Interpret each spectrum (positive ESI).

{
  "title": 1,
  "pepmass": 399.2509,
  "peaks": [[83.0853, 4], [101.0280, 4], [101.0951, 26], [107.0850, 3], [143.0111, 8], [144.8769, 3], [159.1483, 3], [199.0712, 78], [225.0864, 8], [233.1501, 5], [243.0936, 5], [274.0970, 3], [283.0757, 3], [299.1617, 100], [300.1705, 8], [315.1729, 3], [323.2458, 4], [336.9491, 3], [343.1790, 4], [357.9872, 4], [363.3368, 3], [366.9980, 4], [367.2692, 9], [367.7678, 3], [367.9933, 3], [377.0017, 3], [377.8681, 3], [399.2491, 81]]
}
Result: [M+H]+ of C18H39O7P; a weak lead is Tri(butoxyethyl)phosphate, CCCCOCCOP(=O)(OCCOCCCC)OCCOCCCC or something close to it. This scan alone may not settle the call. Estimated probability 0.56. Retention 456 s.
Chance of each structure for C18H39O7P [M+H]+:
Tri(butoxyethyl)phosphate, CCCCOCCOP(=O)(OCCOCCCC)OCCOCCCC: 0.38
tris[1-(2-methylpropoxy)ethyl] phosphate, CC(C)COC(C)OP(=O)(OC(C)OCC(C)C)OC(C)OCC(C)C: 0.12
none of these: 0.50
Peak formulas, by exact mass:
101.0951 C6H13O+
143.0111 C2H8O5P+
299.1617 C12H28O6P+
399.2491 C18H40O7P+ precursor

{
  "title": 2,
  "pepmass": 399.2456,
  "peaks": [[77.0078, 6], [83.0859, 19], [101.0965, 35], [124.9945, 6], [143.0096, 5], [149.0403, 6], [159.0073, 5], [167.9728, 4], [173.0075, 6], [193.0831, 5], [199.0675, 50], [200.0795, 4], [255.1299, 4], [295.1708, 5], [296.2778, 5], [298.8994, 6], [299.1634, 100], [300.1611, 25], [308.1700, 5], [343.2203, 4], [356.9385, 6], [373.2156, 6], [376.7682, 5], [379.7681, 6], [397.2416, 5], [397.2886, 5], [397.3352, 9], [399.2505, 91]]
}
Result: Low-mass fragments fit 101.0965 C6H13O+, 83.0859 C6H11+. No confident formula. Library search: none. Retention 453 s.

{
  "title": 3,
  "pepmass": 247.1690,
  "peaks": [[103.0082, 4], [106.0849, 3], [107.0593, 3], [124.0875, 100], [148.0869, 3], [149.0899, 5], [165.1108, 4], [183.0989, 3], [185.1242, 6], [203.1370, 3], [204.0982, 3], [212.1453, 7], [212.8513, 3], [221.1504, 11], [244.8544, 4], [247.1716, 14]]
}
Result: Tentative composition C16H23O2+. This scan alone may not settle the call. Estimated probability 0.68. Retention 460 s.

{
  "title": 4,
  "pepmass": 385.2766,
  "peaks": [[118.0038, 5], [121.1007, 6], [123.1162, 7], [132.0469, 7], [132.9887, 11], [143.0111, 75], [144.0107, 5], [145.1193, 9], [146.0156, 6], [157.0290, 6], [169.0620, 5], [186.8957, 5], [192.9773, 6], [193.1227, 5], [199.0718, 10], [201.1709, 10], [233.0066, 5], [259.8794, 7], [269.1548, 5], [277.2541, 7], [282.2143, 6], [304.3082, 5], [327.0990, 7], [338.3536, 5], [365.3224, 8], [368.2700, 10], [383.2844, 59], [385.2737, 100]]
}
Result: Low-mass fragments fit 123.1162 C9H15+, 121.1007 C9H13+. No confident formula. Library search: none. Retention 451 s.

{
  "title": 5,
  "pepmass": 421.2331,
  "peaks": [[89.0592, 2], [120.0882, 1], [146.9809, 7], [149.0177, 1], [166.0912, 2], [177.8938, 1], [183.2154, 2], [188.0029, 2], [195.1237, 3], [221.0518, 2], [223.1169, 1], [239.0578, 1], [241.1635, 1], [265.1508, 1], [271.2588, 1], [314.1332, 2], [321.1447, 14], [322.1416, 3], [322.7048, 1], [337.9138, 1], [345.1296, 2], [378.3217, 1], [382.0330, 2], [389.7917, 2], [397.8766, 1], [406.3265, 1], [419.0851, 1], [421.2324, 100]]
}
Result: Tentatively Tri(butoxyethyl)phosphate, CCCCOCCOP(=O)(OCCOCCCC)OCCOCCCC (C18H39O7P, [M+Na]+). Retention 455 s.

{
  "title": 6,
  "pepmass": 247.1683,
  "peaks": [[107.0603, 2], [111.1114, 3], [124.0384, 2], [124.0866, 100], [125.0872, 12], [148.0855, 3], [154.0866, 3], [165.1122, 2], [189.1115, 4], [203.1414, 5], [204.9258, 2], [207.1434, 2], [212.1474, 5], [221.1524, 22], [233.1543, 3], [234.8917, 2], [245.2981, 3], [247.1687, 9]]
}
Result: Tentative composition C12H19N6+. This scan alone may not settle the call. Estimated probability 0.73. Retention 453 s.
Peak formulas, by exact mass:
124.0866 C6H10N3+
247.1687 C12H19N6+ precursor

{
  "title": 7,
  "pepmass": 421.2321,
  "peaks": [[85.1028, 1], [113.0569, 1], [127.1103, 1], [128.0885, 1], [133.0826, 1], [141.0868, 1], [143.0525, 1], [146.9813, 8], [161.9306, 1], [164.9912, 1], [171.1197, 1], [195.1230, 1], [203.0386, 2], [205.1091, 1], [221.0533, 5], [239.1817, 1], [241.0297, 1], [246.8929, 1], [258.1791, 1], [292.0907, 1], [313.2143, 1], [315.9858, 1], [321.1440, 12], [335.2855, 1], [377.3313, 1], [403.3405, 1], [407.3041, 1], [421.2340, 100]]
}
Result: Tentatively Tri(butoxyethyl)phosphate, CCCCOCCOP(=O)(OCCOCCCC)OCCOCCCC (C18H39O7P, [M+Na]+). This scan alone may not settle the call. Estimated probability 0.58. Retention 456 s.
Chance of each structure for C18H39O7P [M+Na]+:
Tri(butoxyethyl)phosphate, CCCCOCCOP(=O)(OCCOCCCC)OCCOCCCC: 0.58
tris[2-(2-methylpropoxy)ethyl] phosphate, CC(C)COCCOP(=O)(OCCOCC(C)C)OCCOCC(C)C: 0.06
tris(6-hydroxyhexyl) phosphate, O=P(OCCCCCCO)(OCCCCCCO)OCCCCCCO: 0.05
none of these: 0.31
Peak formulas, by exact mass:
113.0569 C4H10NaO2+
146.9813 C2H5NaO4P+
164.9912 C2H7NaO5P+
221.0533 C6H15NaO5P+
313.2143 C14H34O5P+
321.1440 C12H27NaO6P+
421.2340 C18H39NaO7P+ precursor

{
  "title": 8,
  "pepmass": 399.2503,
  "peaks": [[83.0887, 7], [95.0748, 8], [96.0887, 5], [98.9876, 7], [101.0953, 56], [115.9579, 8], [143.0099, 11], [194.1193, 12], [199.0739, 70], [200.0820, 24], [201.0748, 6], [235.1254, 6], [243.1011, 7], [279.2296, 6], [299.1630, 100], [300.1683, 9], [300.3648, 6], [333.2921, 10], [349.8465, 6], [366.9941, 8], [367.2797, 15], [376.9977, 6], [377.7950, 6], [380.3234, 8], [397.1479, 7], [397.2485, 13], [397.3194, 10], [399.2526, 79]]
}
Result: [M+H]+ of C18H39O7P, probably Tri(butoxyethyl)phosphate, CCCCOCCOP(=O)(OCCOCCCC)OCCOCCCC. This scan alone may not settle the call. Estimated probability 0.85. Retention 455 s.
Chance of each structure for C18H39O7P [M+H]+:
Tri(butoxyethyl)phosphate, CCCCOCCOP(=O)(OCCOCCCC)OCCOCCCC: 0.85
tris[2-(2-methylpropoxy)ethyl] phosphate, CC(C)COCCOP(=O)(OCCOCC(C)C)OCCOCC(C)C: 0.03
none of these: 0.12
Peak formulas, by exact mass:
101.0953 C6H13O+
143.0099 C2H8O5P+
299.1630 C12H28O6P+
399.2526 C18H40O7P+ precursor

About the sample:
MS platform: maXis
Study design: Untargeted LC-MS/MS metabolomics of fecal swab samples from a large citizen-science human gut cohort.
Run type: blank
Dataset: AmericanGut3K dataset
